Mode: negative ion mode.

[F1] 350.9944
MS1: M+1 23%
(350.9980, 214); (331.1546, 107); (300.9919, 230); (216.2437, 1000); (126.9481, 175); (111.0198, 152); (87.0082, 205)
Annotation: No confident formula. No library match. It comes off at 147 s. Collision energy 40.

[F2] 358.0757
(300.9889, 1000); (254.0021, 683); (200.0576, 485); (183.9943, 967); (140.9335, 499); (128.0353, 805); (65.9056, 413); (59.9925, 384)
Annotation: Ion formula probably C12H17NNaO10-. Another ion of the same compound would help confirm this. Much of the strong signal is not assigned to this ion. The spectrum may be mixed. It comes off at 137 s. Collision energy 40.

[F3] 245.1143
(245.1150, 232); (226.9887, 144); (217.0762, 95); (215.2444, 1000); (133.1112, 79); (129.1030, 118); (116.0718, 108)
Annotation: Ion formula probably C10H17N2O5-. This scan alone may not settle the call. Much of the strong signal is not assigned to this ion. The spectrum may be mixed. It comes off at 208 s. Collision energy 40.

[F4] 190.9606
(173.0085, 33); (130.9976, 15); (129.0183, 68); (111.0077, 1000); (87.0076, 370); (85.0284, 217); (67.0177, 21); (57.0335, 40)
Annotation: No confident formula. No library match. The spectrum may be mixed. It comes off at 136 s. Collision energy 40.

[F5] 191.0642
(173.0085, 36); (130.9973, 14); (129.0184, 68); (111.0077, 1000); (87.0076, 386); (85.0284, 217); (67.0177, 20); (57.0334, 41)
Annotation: No confident formula. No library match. The spectrum may be mixed. It comes off at 129 s. Collision energy 40.

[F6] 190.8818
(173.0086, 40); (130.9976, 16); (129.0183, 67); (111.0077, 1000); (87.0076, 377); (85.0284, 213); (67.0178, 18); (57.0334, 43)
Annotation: No confident formula. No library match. The spectrum may be mixed. It comes off at 136 s. Collision energy 40.

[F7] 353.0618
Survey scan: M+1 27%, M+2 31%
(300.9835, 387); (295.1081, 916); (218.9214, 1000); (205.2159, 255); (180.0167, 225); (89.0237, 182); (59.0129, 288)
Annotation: No confident formula. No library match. It comes off at 217 s. Collision energy 40.

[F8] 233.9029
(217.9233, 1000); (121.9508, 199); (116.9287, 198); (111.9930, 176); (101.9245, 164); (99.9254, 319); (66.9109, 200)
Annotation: Reads as inorganic or metal-containing ion. The spectrum may be mixed. It comes off at 157 s. Collision energy 40.

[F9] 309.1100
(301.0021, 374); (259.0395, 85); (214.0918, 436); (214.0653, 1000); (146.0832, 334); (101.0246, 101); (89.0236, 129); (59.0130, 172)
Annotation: No confident formula. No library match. The spectrum may be mixed. It comes off at 218 s. Collision energy 40.

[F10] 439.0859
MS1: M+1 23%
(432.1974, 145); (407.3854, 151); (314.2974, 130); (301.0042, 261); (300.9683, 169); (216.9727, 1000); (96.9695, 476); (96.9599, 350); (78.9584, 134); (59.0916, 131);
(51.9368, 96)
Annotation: Reads as inorganic or metal-containing ion. It comes off at 151 s. Collision energy 40.

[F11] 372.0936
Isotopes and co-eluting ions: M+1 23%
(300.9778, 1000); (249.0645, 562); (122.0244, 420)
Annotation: Ion formula probably C15H18NO10-. The call may need more than this one scan. It comes off at 186 s. Collision energy 40.

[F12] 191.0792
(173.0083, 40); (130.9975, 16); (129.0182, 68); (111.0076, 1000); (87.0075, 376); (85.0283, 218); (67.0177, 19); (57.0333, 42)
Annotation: Ranked ion formulas (unconfirmed): C5H11N4O4- (score 0.39, explains 89%). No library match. The spectrum may be mixed. It comes off at 133 s. Collision energy 40.

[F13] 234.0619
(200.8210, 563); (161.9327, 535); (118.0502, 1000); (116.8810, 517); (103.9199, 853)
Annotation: Ion formula probably C8H12NO7-. The spectrum may be mixed. It comes off at 169 s. Collision energy 40.

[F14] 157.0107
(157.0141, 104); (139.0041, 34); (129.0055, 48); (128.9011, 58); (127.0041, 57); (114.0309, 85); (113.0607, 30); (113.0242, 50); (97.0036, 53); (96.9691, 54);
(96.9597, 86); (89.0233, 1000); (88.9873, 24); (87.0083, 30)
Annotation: No confident formula. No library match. The spectrum may be mixed. It comes off at 190 s. Collision energy 40.

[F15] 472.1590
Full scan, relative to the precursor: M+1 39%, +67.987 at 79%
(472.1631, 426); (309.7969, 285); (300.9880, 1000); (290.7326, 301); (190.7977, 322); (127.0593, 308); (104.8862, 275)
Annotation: Ion formula probably C17H28NO14-. What was isolated is the M+2 isotope of that ion. It comes off at 150 s. Collision energy 40.

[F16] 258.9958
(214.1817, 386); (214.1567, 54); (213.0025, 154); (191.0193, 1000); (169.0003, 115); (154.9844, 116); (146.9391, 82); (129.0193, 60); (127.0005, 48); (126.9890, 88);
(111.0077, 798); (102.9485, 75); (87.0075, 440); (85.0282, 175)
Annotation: Ranked ion formulas (unconfirmed): C7H7N4O3S2- (score 0.12, explains 56%). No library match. The spectrum may be mixed. It comes off at 131 s. Collision energy 40.

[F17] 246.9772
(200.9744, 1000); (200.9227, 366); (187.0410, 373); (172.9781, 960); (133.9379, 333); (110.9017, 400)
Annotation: Reads as inorganic or metal-containing ion. The spectrum may be mixed. It comes off at 171 s. Collision energy 40.

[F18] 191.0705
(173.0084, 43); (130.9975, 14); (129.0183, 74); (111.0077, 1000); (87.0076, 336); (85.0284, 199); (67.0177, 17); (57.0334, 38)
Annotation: No confident formula. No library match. The spectrum may be mixed. It comes off at 136 s. Collision energy 40.

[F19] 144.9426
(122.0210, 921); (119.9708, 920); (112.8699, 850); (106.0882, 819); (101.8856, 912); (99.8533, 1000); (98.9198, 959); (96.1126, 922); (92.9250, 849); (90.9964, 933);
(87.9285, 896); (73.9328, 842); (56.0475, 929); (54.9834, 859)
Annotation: Reads as inorganic or metal-containing ion. The spectrum may be mixed. It comes off at 181 s. Collision energy 40.

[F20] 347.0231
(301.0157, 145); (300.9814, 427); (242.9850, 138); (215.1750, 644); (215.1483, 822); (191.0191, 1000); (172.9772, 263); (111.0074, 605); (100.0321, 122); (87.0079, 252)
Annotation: No confident formula. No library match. The spectrum may be mixed. It comes off at 137 s. Collision energy 40.

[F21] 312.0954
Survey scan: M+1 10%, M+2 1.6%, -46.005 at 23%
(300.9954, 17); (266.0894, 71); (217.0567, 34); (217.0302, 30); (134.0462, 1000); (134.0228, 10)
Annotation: Ion formula probably C11H14N5O6-. It comes off at 210 s. Collision energy 40.
Peaks:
- 134.0462 C5H4N5-

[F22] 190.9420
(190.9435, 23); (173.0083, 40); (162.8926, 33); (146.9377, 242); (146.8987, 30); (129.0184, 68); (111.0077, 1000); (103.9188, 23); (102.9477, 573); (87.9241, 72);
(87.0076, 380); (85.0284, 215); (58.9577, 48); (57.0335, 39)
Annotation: No confident formula. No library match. The spectrum may be mixed. It comes off at 164 s. Collision energy 40.

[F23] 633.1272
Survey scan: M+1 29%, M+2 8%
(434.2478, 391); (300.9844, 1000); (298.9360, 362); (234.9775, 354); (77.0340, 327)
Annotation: Reads as inorganic or metal-containing ion. It comes off at 153 s. Collision energy 40.

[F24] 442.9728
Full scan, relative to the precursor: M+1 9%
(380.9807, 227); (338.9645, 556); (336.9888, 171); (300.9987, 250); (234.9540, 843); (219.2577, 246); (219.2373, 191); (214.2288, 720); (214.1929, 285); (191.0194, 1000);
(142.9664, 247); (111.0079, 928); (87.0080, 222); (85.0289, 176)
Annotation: No confident formula. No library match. It comes off at 136 s. Collision energy 40.

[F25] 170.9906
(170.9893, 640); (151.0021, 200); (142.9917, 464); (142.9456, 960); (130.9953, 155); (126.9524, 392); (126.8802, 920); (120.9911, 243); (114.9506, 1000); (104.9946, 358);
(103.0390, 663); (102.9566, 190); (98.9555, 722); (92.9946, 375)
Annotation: Reads as inorganic or metal-containing ion. The spectrum may be mixed. It comes off at 207 s. Collision energy 40.

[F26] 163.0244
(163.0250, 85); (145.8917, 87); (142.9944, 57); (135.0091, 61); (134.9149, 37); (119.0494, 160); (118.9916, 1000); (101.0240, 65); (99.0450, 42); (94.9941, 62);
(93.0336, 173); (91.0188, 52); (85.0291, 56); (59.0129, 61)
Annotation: No confident formula. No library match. The spectrum may be mixed. It comes off at 197 s. Collision energy 40.

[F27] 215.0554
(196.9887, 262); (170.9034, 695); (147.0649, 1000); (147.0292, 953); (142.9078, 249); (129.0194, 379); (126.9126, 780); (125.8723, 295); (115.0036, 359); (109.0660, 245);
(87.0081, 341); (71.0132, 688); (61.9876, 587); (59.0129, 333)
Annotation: No confident formula. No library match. The spectrum may be mixed. It comes off at 190 s. Collision energy 40.

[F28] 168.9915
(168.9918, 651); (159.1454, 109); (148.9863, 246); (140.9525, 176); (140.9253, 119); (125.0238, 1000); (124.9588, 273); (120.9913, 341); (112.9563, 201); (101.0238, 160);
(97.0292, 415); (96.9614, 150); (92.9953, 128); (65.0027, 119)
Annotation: No confident formula. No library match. The spectrum may be mixed. It comes off at 216 s. Collision energy 40.

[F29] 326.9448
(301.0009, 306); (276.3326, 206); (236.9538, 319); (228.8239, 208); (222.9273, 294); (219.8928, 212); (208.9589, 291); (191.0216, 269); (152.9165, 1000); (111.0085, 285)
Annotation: Reads as inorganic or metal-containing ion. The spectrum may be mixed. It comes off at 135 s. Collision energy 40.

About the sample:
Organism: Triticum aestivum
Mass spectrometer: Thermo Q Exactive HF-X Orbitrap
Run details: method: negative polarity, C18; extract: 80% methanol; material: grain; strain: Zhoumai 22; chromatography: Reversed phase; Thermo Hypersil GOLD C18 (100 x 2.1mm, 1.9um); sample source: wheat grains
Data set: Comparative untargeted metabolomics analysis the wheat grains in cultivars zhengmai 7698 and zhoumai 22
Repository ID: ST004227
